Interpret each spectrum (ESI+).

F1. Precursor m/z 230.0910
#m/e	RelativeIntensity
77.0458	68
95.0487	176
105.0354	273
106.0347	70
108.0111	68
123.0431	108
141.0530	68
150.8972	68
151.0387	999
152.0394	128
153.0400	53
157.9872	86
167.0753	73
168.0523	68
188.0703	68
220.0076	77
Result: Candidate ion formulas, none certain: C12H12N3O2+, score 0.09. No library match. Elutes at 1.7 min.

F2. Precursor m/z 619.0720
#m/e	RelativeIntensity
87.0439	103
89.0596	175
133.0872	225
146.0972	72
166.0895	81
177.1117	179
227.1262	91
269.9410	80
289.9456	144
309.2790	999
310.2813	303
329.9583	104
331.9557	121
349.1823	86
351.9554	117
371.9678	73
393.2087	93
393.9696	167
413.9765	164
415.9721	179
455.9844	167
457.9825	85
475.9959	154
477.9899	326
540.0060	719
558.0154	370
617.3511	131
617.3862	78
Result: Small ions: 146.0972 C10H12N+, 89.0596 C4H9O2+, 87.0439 C4H7O2+. Formula: undetermined. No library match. Elutes at 6.2 min.

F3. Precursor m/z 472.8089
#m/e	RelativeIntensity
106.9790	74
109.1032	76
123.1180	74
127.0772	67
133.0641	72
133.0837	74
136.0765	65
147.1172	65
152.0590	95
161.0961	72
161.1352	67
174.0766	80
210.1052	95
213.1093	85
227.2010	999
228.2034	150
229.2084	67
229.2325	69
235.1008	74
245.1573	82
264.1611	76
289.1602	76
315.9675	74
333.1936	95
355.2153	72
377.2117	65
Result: Small ions: 147.1172 C11H15+, 136.0765 C8H10NO+. Formula: undetermined. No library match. Elutes at 6.2 min.

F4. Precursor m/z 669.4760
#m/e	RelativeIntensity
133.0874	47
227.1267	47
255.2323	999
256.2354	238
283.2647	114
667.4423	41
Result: Ion formula probably C34H69O12+. Elutes at 6.9 min.
Peak formulas, by exact mass: 227.1267 C12H19O4+; 255.2323 C16H31O2+; 283.2647 C18H35O2+

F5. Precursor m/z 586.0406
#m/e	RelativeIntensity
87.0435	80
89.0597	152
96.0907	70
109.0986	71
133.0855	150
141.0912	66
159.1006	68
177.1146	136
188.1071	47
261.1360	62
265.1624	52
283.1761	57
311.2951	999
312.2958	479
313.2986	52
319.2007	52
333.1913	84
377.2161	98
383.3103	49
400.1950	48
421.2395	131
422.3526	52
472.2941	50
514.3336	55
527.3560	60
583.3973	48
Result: Small ions: 89.0597 C4H9O2+, 87.0435 C4H7O2+. Formula: undetermined. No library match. Elutes at 7.6 min.

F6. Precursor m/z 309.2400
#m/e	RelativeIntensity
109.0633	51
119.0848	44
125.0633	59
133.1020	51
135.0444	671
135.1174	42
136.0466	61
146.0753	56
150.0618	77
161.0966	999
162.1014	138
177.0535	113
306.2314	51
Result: Candidate ion formulas, none certain: C17H34NaO3+, score 0.09. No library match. Elutes at 8.2 min.

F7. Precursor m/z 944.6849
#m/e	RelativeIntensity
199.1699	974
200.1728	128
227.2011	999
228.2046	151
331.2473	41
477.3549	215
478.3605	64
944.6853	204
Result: Ion C48H98NO16+, likely [M+NH4]+ of C48H94O16; structure open. Likely class: Glycerolipids. Elutes at 8.3 min.
Peak formulas, by exact mass: 199.1699 C12H23O2+; 227.2011 C14H27O2+; 331.2473 C18H35O5+; 944.6853 C48H98NO16+ (precursor)
Structure candidates for C48H94O16 [M+NH4]+, most likely first: 0.22 CCCCCCCCCCCC(=O)OCCOCCOCCOCCOCCOCCOCCOCCOCCOCCOCCOCCOCCOC(=O)CCCCCCCCC (in silico); 0.78 other

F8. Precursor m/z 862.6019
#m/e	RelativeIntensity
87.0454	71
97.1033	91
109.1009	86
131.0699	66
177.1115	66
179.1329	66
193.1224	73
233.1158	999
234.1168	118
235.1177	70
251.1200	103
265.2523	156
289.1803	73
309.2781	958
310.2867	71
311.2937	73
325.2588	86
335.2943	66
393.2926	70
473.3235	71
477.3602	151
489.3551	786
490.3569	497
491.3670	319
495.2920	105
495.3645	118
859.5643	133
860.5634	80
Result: Small ions: 109.1009 C8H13+. Formula: undetermined. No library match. Elutes at 8.3 min.

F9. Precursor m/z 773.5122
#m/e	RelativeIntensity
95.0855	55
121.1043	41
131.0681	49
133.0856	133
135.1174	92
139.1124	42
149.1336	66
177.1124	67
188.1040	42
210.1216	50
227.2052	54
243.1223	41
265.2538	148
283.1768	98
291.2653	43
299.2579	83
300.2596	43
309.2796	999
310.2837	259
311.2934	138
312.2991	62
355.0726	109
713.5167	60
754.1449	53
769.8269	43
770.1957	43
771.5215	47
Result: Ion formula probably C40H78KO11+. This ion alone may not settle the call. Elutes at 8.9 min.
Peak formulas, by exact mass: 95.0855 C7H11+; 135.1174 C10H15+; 139.1124 C9H15O+; 243.1223 C12H19O5+; 265.2538 C18H33O+; 283.1768 C12H27O7+; 299.2579 C18H35O3+; 309.2796 C20H37O2+; 311.2934 C20H39O2+

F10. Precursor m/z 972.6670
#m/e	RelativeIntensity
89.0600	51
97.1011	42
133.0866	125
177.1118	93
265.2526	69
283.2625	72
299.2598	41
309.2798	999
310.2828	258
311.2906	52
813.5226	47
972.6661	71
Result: Small ions: 133.0866 C6H13O3+, 89.0600 C4H9O2+. Formula: undetermined. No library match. Elutes at 9.0 min.

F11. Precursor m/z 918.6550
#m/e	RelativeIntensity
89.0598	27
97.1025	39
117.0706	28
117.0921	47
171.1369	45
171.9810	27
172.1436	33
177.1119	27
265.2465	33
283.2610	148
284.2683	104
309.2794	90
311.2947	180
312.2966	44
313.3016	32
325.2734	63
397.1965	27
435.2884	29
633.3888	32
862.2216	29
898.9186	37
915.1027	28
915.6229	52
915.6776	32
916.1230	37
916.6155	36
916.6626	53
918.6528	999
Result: Small ions: 172.1436 C8H18N3O+, 117.0706 C9H9+, 89.0598 C4H9O2+. Formula: undetermined. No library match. Elutes at 9.1 min.

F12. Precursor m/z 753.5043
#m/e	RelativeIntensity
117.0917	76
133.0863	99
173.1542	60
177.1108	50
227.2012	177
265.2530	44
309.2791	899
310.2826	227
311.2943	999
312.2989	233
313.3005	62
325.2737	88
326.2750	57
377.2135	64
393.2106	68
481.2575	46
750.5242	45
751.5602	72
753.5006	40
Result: Small ions: 173.1542 C10H21O2+, 133.0863 C6H13O3+, 117.0917 C6H13O2+. Formula: undetermined. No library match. Elutes at 9.3 min.

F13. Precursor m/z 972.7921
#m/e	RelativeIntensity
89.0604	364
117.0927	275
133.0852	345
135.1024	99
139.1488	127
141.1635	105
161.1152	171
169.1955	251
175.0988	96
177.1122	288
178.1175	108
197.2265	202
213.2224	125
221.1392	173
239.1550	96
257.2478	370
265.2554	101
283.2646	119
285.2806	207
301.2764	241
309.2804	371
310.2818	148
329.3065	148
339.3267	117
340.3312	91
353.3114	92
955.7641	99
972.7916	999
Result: Losses from the precursor: NH3 to 955.7641. Small ions: 169.1955 C12H25+, 141.1635 C10H21+, 139.1488 C10H19+, 135.1024 C6H15O3+, 89.0604 C4H9O2+. Formula: undetermined. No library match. Elutes at 9.8 min.

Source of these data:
Source: Homo sapiens
Instrument: maXis
Study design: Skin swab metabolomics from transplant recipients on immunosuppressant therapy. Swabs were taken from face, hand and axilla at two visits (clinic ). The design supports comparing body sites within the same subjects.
Time: clinic visit
Method: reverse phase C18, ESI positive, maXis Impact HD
Material: face skin swab
Treatment: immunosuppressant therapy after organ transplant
Extract: methanol 100%
Clinical group: transplant recipients, chronic illness
Side: Left
Title: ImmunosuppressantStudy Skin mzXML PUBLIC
